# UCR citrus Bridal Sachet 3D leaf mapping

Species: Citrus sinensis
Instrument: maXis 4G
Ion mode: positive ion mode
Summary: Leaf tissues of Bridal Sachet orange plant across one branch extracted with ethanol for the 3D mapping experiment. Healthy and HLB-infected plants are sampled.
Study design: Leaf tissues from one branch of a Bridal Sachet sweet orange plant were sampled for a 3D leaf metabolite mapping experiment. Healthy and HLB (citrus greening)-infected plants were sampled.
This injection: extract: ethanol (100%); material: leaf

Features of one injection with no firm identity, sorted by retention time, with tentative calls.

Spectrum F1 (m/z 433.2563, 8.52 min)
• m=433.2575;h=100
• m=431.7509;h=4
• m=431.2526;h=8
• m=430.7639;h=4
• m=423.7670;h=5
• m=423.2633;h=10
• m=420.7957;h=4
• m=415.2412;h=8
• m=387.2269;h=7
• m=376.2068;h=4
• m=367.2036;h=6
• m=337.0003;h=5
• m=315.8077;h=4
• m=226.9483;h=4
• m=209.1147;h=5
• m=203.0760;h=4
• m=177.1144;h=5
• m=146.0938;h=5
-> Composition C23H38NaO6+; not identified further. Another ion of the same compound would help confirm this.

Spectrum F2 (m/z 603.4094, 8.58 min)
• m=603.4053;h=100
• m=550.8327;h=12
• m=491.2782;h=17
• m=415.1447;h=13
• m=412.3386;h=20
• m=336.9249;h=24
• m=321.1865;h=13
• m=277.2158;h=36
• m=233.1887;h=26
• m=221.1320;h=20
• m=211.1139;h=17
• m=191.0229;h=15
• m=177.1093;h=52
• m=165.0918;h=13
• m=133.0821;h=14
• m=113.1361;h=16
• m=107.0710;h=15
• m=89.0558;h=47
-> Best ion formula, uncertain: C32H59O10+.

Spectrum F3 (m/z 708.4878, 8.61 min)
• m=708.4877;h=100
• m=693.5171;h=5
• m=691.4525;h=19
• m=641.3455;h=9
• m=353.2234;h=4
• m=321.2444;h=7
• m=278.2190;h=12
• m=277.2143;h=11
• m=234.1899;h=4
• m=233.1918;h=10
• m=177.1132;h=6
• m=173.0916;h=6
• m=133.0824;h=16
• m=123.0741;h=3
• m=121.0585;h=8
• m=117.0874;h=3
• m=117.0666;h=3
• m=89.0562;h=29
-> Composition C36H70NO12+; not identified further. A better scan would help confirm this.

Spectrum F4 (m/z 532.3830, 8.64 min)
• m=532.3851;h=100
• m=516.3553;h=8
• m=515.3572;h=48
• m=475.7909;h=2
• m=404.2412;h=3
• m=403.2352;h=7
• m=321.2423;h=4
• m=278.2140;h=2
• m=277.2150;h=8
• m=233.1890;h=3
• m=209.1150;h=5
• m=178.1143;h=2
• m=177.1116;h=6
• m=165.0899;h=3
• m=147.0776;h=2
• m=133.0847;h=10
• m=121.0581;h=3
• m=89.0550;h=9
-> Losses from the precursor: NH3 to 515.3572. [M+NH4]+ of C28H50O8, probably CC(C)(C)CC(C)(C)c1ccc(OCCOCCOCCOCCOCCOCCOCCO)cc1. Class: Benzene and substituted derivatives. Confidence 0.74.
Candidates for C28H50O8 [M+NH4]+, with the chance of each: CC(C)(C)CC(C)(C)c1ccc(OCCOCCOCCOCCOCCOCCOCCO)cc1 74% | CCCCCC(C)(C)c1ccc(OCCOCCOCCOCCOCCOCCOCCO)cc1 4% | something else 22%

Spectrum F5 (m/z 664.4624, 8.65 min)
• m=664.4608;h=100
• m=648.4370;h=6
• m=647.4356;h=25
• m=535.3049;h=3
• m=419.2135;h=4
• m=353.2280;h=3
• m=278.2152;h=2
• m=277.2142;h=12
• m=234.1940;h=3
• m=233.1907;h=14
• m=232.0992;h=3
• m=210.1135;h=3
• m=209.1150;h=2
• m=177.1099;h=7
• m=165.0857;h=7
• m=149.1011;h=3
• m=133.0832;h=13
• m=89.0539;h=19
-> Losses from the precursor: NH3 to 647.4356. Likely formula C34H62O11 ([M+NH4]+, ion C34H66NO11+). A better scan would help confirm this. Confidence 0.76.
Candidates for C34H62O11 [M+NH4]+, with the chance of each: CCCCCCCCc1ccc(OCCOCCOCCOCCOCCOCCOCCOCCOCCOCCO)cc1 31% | Oxtoxynol-10, CC(C)(C)CC(C)(C)c1ccc(OCCOCCOCCOCCOCCOCCOCCOCCOCCOCCO)cc1 7% | CC(C)(C)c1ccc(OCCOCCOCCOCCOCCOCCOCCOCCOCCOCCO)c(C(C)(C)C)c1 6% | CC(C)CCCCCc1ccc(OCCOCCOCCOCCOCCOCCOCCOCCOCCOCCO)cc1 6% | something else 50%

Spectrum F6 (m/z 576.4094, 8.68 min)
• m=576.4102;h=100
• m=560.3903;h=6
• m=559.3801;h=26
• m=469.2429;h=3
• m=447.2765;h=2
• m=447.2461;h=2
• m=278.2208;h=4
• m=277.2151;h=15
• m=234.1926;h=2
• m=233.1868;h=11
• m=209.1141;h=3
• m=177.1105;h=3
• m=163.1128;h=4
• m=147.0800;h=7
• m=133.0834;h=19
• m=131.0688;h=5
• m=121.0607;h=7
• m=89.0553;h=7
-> Losses from the precursor: NH3 to 559.3801. [M+NH4]+ of C30H54O9, probably Anapoe-X-114, CC(C)(C)CC(C)(C)c1ccc(OCCOCCOCCOCCOCCOCCOCCOCCO)cc1. Confidence 0.71.
Candidates for C30H54O9 [M+NH4]+, with the chance of each: Anapoe-X-114, CC(C)(C)CC(C)(C)c1ccc(OCCOCCOCCOCCOCCOCCOCCOCCO)cc1 71% | CCCCCCCCc1ccc(OCCOCCOCCOCCOCCOCCOCCOCCO)cc1 4% | something else 25%

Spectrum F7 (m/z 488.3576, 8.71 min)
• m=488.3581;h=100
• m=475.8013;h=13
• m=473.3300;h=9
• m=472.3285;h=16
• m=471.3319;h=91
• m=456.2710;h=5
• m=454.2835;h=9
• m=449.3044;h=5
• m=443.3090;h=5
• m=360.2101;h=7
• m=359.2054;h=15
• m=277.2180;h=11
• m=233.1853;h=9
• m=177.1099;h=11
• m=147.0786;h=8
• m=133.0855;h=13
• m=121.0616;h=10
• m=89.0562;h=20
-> Losses from the precursor: NH3 to 471.3319. [M+NH4]+ of C26H46O7, probably CC(C)(C)CC(C)(C)c1ccc(OCCOCCOCCOCCOCCOCCO)cc1. Class: Benzene and substituted derivatives. Confidence 0.74.
Candidates for C26H46O7 [M+NH4]+, with the chance of each: CC(C)(C)CC(C)(C)c1ccc(OCCOCCOCCOCCOCCOCCO)cc1 74% | something else 26%

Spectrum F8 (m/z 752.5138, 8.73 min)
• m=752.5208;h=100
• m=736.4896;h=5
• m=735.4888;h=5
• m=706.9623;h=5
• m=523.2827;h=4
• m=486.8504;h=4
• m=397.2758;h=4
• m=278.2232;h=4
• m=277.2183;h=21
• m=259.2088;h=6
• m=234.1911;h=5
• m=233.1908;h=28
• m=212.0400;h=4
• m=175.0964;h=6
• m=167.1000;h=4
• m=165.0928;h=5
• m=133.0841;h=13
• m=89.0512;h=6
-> Losses from the precursor: NH3 to 735.4888. Best ion formula, uncertain: C38H74NO13+.

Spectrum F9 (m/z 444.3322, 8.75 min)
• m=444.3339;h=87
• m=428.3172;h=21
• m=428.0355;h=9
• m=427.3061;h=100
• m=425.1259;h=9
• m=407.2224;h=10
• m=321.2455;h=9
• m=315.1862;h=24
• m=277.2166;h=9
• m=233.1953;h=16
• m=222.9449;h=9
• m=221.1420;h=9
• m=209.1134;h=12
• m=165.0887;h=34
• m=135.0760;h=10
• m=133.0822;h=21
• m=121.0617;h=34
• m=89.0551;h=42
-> Losses from the precursor: NH3 to 427.3061. Composition C24H46NO6+; not identified further. A better scan would help confirm this.

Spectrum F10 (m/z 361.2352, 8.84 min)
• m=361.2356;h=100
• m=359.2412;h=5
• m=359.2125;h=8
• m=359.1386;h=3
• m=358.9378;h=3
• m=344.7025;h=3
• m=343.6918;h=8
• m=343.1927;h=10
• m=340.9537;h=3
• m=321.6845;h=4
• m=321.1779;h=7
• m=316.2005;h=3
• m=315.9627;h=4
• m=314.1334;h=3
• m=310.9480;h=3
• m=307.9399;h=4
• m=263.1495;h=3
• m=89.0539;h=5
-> Best ion formula, uncertain: C22H33O4+. A better scan would help confirm this.

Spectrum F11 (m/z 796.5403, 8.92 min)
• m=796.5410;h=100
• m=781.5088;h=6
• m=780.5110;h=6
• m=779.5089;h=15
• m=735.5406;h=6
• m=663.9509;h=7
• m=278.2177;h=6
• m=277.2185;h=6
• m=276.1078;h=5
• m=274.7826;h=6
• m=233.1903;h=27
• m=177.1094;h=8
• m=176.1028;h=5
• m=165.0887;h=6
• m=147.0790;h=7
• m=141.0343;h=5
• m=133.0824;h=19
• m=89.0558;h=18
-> Losses from the precursor: NH3 to 779.5089. Best ion formula, uncertain: C40H78NO14+. A better scan would help confirm this. Confidence 0.76.
Candidates for C40H74O14 [M+NH4]+, with the chance of each: CCCCCCCCc1ccc(OCCOCCOCCOCCOCCOCCOCCOCCOCCOCCOCCOCCOCCO)cc1 10% | Triton X-100.13, CC(C)(C)CC(C)(C)c1ccc(OCCOCCOCCOCCOCCOCCOCCOCCOCCOCCOCCOCCOCCO)cc1 9% | something else 81%

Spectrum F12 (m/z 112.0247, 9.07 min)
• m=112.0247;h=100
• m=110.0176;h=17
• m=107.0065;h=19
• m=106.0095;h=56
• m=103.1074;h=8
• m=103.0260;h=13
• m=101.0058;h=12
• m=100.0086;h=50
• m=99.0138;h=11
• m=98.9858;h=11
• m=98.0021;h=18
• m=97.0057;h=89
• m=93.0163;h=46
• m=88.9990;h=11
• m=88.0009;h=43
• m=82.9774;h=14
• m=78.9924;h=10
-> Reads as magnesium adduct ion (MgC3H6NO2+). Confidence 0.55.

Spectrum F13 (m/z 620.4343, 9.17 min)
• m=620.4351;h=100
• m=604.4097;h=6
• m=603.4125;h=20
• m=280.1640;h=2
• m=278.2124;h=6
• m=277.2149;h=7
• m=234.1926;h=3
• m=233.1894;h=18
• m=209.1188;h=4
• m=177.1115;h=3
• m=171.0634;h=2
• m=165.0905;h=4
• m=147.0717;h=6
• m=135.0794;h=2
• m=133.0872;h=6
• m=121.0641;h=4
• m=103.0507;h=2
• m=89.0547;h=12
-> Best ion formula, uncertain: C32H62NO10+. Class: Phenol ethers. Confidence 0.83.

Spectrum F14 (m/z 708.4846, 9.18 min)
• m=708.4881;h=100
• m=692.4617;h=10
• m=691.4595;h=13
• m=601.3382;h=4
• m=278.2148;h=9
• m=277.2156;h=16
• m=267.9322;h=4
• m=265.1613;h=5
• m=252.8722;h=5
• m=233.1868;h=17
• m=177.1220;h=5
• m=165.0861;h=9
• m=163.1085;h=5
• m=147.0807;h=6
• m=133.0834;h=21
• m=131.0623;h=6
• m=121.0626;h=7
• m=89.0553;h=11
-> Losses from the precursor: NH3 to 691.4595. Composition C36H70NO12+; not identified further. A better scan would help confirm this.

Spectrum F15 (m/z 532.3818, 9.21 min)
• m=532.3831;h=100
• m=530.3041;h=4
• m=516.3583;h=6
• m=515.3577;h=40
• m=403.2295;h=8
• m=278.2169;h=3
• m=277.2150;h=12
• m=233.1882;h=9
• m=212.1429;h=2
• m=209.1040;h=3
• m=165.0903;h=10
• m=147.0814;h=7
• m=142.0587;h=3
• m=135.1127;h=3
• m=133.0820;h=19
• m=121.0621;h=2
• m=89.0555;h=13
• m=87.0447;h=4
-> [M+NH4]+ of C28H50O8, probably CC(C)(C)CC(C)(C)c1ccc(OCCOCCOCCOCCOCCOCCOCCO)cc1. Class: Benzene and substituted derivatives. Confidence 0.72.
Candidates for C28H50O8 [M+NH4]+, with the chance of each: CC(C)(C)CC(C)(C)c1ccc(OCCOCCOCCOCCOCCOCCOCCO)cc1 72% | CCCCCC(C)(C)c1ccc(OCCOCCOCCOCCOCCOCCOCCO)cc1 4% | something else 24%
